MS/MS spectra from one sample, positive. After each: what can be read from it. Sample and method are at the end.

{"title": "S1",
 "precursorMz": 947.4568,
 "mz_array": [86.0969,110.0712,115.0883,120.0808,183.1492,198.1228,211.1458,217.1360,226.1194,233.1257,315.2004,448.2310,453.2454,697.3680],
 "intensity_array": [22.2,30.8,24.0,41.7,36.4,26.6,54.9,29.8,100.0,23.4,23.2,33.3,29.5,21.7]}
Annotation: Small ions: 115.0883 C5H11N2O+, 86.0969 C5H12N+. Possible markers: 86.0969 (leucine or isoleucine immonium). Elutes at 302 s.

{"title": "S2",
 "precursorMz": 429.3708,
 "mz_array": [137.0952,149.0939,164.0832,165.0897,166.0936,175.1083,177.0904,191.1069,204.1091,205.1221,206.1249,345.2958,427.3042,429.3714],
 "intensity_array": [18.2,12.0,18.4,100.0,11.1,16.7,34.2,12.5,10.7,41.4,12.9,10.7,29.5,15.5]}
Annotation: Ion formula probably C29H49O2+. Elutes at 657 s.
Annotated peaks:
  137.0952 C9H13O+
  165.0897 C10H13O2+
  177.0904 C11H13O2+
  191.1069 C12H15O2+
  205.1221 C13H17O2+
  429.3714 precursor

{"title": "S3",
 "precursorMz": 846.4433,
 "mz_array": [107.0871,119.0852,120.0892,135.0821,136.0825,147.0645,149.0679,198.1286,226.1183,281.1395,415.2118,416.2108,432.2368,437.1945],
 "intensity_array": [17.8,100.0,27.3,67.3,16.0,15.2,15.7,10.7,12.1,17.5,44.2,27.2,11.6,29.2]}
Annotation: Small ions: 107.0871 C8H11+. Elutes at 363 s.

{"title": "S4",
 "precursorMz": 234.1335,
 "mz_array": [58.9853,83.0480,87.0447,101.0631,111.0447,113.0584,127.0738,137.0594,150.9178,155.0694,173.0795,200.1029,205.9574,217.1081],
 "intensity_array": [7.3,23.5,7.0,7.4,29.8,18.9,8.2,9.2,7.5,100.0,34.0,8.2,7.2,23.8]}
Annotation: [M+NH4]+ of C10H16O5; best candidate, uncertain: Lactone G (AA-DEG), O=C1CCCCC(=O)OCCOCCO1. Elutes at 199 s.
Structure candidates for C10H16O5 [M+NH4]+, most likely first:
  Lactone G (AA-DEG), O=C1CCCCC(=O)OCCOCCO1, p=64%
  6-O-ethenyl 1-O-(2-hydroxyethyl) hexanedioate, C=COC(=O)CCCCC(=O)OCCO, p=7%
  6-(2-ethenoxyethoxy)-6-oxohexanoic acid, C=COCCOC(=O)CCCCC(=O)O, p=4%
  8-(2-hydroxyethoxy)-1,4-dioxaspiro[4.5]decan-6-one, O=C1CC(OCCO)CCC12OCCO2, p=3%
  other, p=22%
Annotated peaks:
  83.0480 C5H7O+
  87.0447 C4H7O2+
  111.0447 C6H7O2+
  113.0584 C6H9O2+
  137.0594 C8H9O2+
  155.0694 C8H11O3+
  173.0795 C8H13O4+
  217.1081 C10H17O5+

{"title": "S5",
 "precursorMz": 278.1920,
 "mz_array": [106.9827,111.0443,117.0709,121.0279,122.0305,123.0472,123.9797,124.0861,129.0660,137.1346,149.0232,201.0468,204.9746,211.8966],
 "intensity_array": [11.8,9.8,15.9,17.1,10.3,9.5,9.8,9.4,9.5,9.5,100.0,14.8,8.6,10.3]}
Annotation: Ion formula probably C20H24N+. This scan alone may not settle the call. Much of the strong signal is not assigned to this ion. Elutes at 512 s.

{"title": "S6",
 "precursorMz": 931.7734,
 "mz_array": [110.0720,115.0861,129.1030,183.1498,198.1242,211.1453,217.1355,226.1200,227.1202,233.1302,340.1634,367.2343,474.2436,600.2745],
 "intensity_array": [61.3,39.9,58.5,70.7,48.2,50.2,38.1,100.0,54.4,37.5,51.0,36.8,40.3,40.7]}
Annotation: Small ions: 115.0861 C5H11N2O+. Elutes at 279 s.

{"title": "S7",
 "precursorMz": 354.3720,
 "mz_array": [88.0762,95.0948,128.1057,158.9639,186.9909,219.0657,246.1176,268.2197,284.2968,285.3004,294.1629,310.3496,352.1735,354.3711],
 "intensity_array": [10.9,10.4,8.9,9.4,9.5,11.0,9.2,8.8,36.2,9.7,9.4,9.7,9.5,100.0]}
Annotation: Ion formula probably C23H48NO+. This scan alone may not settle the call. Elutes at 597 s.

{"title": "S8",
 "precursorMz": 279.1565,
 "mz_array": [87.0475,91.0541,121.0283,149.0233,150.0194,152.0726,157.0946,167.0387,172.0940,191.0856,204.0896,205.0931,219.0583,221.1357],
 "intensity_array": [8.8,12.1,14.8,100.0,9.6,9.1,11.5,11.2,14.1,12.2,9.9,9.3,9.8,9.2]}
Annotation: The ion is C16H23O4+. This scan alone may not settle the call. Elutes at 596 s.
Structure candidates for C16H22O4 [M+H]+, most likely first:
  Octyl hydrogen phthalate, CCCCCCCCOC(=O)c1ccccc1C(=O)O, p=5%
  Diisobutyl phthalate, CC(C)COC(=O)c1ccccc1C(=O)OCC(C)C, p=4%
  Dibutyl phthalate, CCCCOC(=O)c1ccccc1C(=O)OCCCC, p=3%
  other, p=88%
Annotated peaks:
  91.0541 C7H7+
  121.0283 C7H5O2+
  149.0233 C8H5O3+
  191.0856 C15H11+

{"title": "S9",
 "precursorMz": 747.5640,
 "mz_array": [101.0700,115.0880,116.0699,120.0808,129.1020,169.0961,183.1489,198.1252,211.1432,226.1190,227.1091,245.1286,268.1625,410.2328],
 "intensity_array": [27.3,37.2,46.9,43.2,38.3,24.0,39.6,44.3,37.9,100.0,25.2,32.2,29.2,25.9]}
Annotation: Small ions: 116.0699 C5H10NO2+, 115.0880 C5H11N2O+, 101.0700 C4H9N2O+. Ranked ion formulas (unconfirmed): C40H80N2O8P+ (92% of fragment height). Elutes at 279 s.

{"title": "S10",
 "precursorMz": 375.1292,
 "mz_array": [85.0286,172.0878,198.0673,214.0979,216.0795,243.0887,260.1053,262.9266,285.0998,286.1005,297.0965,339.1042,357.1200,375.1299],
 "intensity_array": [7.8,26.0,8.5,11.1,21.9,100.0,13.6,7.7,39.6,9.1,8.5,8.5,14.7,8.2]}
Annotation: Likely formula C17H18N4O6 ([M+H]+, ion C17H19N4O6+). Class: Pteridines and derivatives. This scan alone may not settle the call. Elutes at 188 s.
Structure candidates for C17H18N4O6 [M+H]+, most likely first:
  Cc1cc2nc3c(=O)[nH]c(=O)nc-3n(CC(O)C(O)C(=O)CO)c2cc1C, p=24%
  Cc1cc2nc3c(=O)[nH]c(=O)nc-3n(CC3OC(O)C(O)C3O)c2cc1C, p=6%
  other, p=70%
Annotated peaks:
  85.0286 C4H5O2+
  172.0878 C10H10N3+
  198.0673 C11H8N3O+
  214.0979 C12H12N3O+
  243.0887 C12H11N4O2+
  260.1053 C13H14N3O3+
  285.0998 C14H13N4O3+
  357.1200 C17H17N4O5+
  375.1299 precursor

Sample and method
Species: Homo sapiens
Instrument: maXis
Method: RPLC positive mode, maXis impact HD
Material: breast milk
Data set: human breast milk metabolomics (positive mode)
Tags: breast milk, prenatal, drugs
